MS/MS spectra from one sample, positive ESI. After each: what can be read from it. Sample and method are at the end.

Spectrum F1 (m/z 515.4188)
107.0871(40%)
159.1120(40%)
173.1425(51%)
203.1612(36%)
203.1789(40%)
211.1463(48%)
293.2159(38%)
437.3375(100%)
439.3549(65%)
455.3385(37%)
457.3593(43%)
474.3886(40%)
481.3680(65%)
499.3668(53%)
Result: Ion formula probably C32H55N2O3+. This ion alone may not settle the call. RT 705 s.

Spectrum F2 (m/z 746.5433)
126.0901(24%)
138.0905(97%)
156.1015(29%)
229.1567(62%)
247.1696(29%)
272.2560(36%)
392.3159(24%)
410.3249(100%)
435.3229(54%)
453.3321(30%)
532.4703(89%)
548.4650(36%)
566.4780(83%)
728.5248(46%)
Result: Tentatively the lipid HexCer 34:2;O5 (C40H75NO11, [M+H]+). RT 707 s.
Annotated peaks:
- 728.5248 C40H74NO10+ (H2O lost)
- 566.4780 C34H64NO5+ (C6H12O6 lost)
- 548.4650 C34H62NO4+ (C6H14O7 lost)
- 532.4703 C34H62NO3+
- 410.3249 C24H44NO4+
- 392.3159 C24H42NO3+
- 272.2560 C16H34NO2+
- 247.1696 C16H23O2+
- 229.1567 C16H21O+
- 156.1015 C8H14NO2+
- 138.0905 C8H12NO+
- 126.0901 C7H12NO+

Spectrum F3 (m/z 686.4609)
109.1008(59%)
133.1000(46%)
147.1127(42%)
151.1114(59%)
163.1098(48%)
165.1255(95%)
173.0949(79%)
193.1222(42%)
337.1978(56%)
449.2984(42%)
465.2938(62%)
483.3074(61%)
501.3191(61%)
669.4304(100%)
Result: Ion formula probably C40H64NO8+. RT 702 s.
Annotated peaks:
- 669.4304 C40H61O8+ (NH3 lost)
- 501.3191 C30H45O6+ (C10H19NO2 lost)
- 483.3074 C30H43O5+
- 337.1978 C19H29O5+
- 193.1222 C12H17O2+
- 173.0949 C12H13O+
- 151.1114 C10H15O+
- 109.1008 C8H13+

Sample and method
Species: Euphorbia myrsinites
Mass spectrometer: Maxis II q-TOF
Preparation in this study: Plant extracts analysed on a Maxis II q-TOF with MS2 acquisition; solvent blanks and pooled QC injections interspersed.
Study: Various plant parts
Repository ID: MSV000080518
